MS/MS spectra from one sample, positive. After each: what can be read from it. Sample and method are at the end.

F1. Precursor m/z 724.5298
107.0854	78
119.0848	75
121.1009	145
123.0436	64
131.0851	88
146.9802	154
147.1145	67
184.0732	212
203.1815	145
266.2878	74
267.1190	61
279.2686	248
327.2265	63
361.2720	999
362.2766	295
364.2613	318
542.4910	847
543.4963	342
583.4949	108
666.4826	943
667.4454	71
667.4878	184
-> Composition C41H75NO7P+; not identified further. RT = 509 s

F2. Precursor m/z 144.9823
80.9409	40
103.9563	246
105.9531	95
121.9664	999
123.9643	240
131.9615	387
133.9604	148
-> Likely inorganic or metal-containing ion. (p = 0.80). RT = 519 s

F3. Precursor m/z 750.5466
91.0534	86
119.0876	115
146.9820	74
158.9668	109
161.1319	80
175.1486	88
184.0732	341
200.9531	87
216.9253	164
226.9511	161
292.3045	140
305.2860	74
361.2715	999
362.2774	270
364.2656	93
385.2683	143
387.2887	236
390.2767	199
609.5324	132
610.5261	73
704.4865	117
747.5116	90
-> Tentative composition C43H77NO7P+. A better scan would help confirm this. RT = 524 s

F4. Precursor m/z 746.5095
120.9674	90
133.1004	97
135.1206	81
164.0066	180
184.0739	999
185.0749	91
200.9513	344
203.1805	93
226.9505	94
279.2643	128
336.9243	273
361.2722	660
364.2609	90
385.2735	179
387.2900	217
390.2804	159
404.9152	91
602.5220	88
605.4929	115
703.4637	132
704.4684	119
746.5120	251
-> Tentative composition C41H74NNaO7P+. (p = 0.59). RT = 532 s

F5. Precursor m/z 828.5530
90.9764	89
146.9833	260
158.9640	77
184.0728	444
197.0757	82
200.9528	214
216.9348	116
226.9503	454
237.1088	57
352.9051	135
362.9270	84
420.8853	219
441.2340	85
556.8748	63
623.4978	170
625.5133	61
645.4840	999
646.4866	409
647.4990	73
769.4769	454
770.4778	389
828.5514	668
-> Probably PC O-38:7;O, C46H80NO8P, as [M+Na]+. (p = 0.76). RT = 548 s

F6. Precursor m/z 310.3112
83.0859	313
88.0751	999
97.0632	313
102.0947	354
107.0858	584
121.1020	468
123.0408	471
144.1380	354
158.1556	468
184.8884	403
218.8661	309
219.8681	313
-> Tentative composition C20H40NO+. A better scan would help confirm this. (p = 0.78). RT = 548 s

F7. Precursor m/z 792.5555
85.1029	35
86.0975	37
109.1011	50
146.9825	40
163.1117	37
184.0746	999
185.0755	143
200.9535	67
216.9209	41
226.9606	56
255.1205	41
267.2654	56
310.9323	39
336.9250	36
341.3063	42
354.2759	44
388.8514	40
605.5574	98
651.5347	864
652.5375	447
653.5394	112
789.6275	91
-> Composition C45H79NO8P+; not identified further. A better scan would help confirm this. RT = 551 s

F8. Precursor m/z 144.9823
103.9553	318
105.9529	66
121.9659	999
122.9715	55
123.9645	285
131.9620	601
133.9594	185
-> Likely inorganic or metal-containing ion. (p = 0.80). RT = 552 s

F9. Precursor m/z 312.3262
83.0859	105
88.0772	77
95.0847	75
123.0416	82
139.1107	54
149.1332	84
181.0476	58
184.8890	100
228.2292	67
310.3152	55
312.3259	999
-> Peaks explained: 149.1332 C11H17+, 95.0847 C7H11+, 83.0859 C6H11+. Tentative composition C20H42NO+. RT = 552 s

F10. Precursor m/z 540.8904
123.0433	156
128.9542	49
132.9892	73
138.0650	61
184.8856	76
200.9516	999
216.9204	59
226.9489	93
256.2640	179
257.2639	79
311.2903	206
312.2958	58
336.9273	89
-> Likely inorganic or metal-containing ion. (p = 0.80). RT = 557 s

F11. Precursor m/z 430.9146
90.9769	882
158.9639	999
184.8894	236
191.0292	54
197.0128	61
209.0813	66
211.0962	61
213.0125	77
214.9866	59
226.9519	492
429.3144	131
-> Reads as salt cluster ion (C6H6O12Na7+). (p = 0.84). RT = 560 s

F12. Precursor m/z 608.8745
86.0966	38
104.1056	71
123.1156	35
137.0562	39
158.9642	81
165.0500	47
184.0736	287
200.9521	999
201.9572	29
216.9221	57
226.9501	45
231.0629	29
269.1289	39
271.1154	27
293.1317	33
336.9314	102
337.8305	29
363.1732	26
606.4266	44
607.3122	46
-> Likely inorganic or metal-containing ion. (p = 0.80). RT = 563 s

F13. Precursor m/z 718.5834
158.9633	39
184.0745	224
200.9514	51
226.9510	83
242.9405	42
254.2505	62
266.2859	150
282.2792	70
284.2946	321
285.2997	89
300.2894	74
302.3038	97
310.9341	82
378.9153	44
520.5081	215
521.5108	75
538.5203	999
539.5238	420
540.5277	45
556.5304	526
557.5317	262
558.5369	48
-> Mass differences fit C6H10O5 to 556.5304, C6H12O6 to 538.5203. Assigned ions: 556.5304 C34H70NO4+, 538.5203 C34H68NO3+, 520.5081 C34H66NO2+, 284.2946 C18H38NO+. Probably HexCer 34:0;O3, C40H79NO9, as [M+H]+. (p = 0.75). RT = 570 s

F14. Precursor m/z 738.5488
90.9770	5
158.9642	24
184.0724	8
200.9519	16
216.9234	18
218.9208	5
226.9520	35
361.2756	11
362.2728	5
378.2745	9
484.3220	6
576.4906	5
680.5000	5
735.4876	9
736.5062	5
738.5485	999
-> Tentative composition C40H77NNaO9+. Another ion of the same compound would help confirm this. RT = 580 s

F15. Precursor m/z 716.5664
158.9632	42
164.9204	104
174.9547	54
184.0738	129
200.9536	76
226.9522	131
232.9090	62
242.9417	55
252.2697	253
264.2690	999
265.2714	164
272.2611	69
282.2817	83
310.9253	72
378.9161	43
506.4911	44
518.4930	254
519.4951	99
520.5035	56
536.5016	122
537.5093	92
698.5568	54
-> Mass differences fit C6H12O6 to 536.5016. Probably HexCer 34:1;O3, C40H77NO9, as [M+H]+. A better scan would help confirm this. (p = 0.89). RT = 580 s

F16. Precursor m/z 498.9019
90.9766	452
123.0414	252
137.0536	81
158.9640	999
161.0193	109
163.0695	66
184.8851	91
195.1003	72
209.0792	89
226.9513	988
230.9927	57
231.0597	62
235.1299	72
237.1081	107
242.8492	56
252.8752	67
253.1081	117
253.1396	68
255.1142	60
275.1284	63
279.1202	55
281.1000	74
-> Reads as salt cluster ion (C7H7O14Na8+). (p = 0.64). RT = 580 s

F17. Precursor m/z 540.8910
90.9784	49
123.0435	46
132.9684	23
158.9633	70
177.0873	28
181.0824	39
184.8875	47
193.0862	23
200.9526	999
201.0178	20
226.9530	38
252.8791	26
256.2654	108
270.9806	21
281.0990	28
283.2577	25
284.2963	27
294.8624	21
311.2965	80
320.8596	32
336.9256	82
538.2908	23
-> Likely inorganic or metal-containing ion. (p = 0.80). RT = 582 s

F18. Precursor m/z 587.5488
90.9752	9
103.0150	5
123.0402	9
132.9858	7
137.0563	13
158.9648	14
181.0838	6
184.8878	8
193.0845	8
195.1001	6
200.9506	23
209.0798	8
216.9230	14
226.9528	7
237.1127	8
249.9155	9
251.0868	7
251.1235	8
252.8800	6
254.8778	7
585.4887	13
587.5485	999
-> Likely inorganic or metal-containing ion. A better scan would help confirm this. (p = 0.78). RT = 583 s

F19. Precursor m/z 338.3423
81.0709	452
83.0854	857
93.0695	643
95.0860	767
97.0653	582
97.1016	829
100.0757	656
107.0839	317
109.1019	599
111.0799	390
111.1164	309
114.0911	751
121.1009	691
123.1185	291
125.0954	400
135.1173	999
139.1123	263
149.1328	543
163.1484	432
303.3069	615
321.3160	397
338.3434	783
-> Mass differences fit NH3 to 321.3160. Likely formula C22H43NO ([M+H]+, ion C22H44NO+). Likely class: Fatty Acyls. (p = 0.96). RT = 584 s

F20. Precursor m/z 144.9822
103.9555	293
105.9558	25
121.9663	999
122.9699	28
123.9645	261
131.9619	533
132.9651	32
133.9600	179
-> Likely inorganic or metal-containing ion. (p = 0.80). RT = 586 s

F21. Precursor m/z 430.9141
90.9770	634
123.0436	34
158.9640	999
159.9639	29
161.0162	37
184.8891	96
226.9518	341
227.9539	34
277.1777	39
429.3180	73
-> Reads as salt cluster ion (C6H6O12Na7+). (p = 0.84). RT = 590 s

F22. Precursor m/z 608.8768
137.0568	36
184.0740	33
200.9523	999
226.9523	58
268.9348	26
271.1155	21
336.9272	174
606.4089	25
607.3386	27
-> Likely inorganic or metal-containing ion. (p = 0.80). RT = 593 s

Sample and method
Organism: Mus musculus
Mass spectrometer: maXis
Preparation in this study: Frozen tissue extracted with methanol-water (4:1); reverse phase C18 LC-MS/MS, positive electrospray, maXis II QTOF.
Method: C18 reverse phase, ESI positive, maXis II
Extract: methanol-water (4:1)
Medium: normal chow
Latitude and longitude as deposited: 32.88 N, 117.23 W
Material: colon
Sex: male
Treatment: gavage of labeled Leu-CA
Data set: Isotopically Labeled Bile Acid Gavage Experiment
Tags: bile acids, stable isotope labeling
Repository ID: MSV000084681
